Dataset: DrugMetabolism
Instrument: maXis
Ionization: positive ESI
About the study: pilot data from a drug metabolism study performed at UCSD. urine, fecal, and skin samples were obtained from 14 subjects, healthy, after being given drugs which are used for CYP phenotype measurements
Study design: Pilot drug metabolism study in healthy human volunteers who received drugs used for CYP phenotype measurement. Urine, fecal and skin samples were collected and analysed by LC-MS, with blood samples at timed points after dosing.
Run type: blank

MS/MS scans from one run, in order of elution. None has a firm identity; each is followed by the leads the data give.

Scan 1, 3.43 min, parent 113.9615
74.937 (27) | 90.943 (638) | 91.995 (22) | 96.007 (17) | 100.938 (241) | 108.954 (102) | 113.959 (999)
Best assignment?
Reads as inorganic or metal-containing ion. (p = 0.80)

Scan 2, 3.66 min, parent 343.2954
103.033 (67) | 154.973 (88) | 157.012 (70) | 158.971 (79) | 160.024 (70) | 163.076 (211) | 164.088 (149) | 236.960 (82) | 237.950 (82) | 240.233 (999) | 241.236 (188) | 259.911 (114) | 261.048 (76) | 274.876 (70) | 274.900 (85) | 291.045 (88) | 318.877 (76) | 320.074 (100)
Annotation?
Ion formula probably C19H39N2O3+. (p = 0.89).
Fragment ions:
163.076 C10H11O2+
240.233 C15H30NO+

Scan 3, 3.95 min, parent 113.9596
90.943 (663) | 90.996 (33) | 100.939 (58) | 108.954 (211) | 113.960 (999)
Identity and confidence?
Reads as inorganic or metal-containing ion. A better scan would help confirm this. (p = 0.78)

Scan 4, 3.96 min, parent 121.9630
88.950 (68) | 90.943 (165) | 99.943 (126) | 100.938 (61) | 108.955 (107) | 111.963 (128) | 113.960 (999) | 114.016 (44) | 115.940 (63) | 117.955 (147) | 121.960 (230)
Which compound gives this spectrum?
Reads as inorganic or metal-containing ion. (p = 0.80)

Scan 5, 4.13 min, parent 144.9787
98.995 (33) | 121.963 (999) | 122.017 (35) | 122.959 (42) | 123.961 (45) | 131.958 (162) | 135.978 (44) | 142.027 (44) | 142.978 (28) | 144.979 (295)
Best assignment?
Reads as inorganic or metal-containing ion. A better scan would help confirm this. (p = 0.69)

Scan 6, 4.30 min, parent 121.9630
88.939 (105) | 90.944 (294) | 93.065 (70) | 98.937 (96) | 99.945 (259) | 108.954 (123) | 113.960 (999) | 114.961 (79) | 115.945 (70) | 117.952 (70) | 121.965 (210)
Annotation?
Reads as inorganic or metal-containing ion. (p = 0.80)

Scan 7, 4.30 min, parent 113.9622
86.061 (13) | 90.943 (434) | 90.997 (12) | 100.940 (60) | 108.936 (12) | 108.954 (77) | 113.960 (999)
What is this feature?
Reads as inorganic or metal-containing ion. A better scan would help confirm this. (p = 0.53)

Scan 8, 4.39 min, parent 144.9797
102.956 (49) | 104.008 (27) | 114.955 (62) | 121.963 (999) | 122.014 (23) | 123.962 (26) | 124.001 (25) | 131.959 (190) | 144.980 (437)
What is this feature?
Reads as inorganic or metal-containing ion. A better scan would help confirm this. (p = 0.69)

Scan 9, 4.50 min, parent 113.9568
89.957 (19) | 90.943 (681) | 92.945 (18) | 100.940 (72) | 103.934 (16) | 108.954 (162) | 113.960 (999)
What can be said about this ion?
Reads as inorganic or metal-containing ion. A better scan would help confirm this. (p = 0.78)

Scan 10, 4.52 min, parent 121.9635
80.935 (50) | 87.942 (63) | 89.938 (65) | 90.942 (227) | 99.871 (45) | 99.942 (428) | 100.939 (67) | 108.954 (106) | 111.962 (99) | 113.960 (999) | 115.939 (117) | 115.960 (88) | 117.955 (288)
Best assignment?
Reads as inorganic or metal-containing ion. (p = 0.80)

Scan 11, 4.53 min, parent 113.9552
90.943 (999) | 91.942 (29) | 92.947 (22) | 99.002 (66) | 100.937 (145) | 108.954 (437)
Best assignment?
Reads as inorganic or metal-containing ion. (p = 0.80)

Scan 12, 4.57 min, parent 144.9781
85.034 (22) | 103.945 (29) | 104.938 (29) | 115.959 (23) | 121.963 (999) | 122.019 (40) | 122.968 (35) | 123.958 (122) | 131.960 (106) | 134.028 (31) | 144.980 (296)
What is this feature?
Reads as inorganic or metal-containing ion. A better scan would help confirm this. (p = 0.74)

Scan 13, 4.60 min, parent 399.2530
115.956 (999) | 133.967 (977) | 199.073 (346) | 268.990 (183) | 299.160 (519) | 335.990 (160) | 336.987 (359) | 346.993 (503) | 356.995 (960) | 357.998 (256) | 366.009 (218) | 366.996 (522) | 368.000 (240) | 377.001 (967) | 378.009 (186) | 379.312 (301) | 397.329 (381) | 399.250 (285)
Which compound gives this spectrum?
The ion is C18H40O7P+. A better scan would help confirm this. Some main peaks are unassigned, so the spectrum may be mixed.

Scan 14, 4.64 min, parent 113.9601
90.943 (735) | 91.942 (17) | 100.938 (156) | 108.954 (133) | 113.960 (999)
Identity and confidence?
Reads as inorganic or metal-containing ion. (p = 0.80)

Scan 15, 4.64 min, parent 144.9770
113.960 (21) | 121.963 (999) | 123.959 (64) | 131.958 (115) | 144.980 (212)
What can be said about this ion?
Reads as inorganic or metal-containing ion. A better scan would help confirm this. (p = 0.63)

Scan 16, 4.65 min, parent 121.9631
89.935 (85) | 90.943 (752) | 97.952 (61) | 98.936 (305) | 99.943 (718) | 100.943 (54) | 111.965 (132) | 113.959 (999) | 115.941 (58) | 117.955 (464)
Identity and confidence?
Reads as inorganic or metal-containing ion. (p = 0.80)

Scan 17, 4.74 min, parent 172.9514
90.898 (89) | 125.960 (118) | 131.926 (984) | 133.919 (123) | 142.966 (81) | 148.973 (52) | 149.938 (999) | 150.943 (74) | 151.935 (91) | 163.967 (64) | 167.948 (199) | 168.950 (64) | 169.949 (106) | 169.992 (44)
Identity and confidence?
Reads as inorganic or metal-containing ion. A better scan would help confirm this. (p = 0.78)

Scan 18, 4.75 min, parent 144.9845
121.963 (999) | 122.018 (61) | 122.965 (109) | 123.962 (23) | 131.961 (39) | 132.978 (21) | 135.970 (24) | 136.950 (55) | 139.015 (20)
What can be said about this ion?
Ion formula probably C5H2N2NaS+. Some main peaks are unassigned, so the spectrum may be mixed.

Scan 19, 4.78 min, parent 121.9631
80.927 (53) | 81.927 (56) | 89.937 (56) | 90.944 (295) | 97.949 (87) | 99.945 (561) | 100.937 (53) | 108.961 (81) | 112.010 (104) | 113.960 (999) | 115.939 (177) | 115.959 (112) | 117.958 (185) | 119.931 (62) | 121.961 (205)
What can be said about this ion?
Reads as inorganic or metal-containing ion. (p = 0.80)

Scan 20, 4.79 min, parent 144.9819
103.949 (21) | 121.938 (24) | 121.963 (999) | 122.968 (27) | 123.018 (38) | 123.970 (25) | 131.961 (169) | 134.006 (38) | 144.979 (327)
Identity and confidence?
Reads as inorganic or metal-containing ion. (p = 0.80)

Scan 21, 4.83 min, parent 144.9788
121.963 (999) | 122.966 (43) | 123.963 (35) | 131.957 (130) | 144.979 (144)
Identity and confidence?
Reads as inorganic or metal-containing ion. (p = 0.80)

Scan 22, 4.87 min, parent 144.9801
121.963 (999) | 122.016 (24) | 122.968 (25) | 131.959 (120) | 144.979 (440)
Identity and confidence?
Reads as inorganic or metal-containing ion. (p = 0.80)

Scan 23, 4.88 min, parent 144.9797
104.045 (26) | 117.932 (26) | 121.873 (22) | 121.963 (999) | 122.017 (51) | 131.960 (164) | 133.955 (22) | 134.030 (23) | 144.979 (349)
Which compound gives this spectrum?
Reads as inorganic or metal-containing ion. A better scan would help confirm this. (p = 0.78)

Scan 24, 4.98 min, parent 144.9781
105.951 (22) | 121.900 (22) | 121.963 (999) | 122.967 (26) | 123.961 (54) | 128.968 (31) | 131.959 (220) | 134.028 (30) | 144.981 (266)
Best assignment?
Reads as inorganic or metal-containing ion. (p = 0.80)

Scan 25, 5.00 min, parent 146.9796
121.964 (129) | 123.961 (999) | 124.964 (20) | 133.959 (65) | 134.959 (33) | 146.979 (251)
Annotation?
Reads as inorganic or metal-containing ion. (p = 0.80)
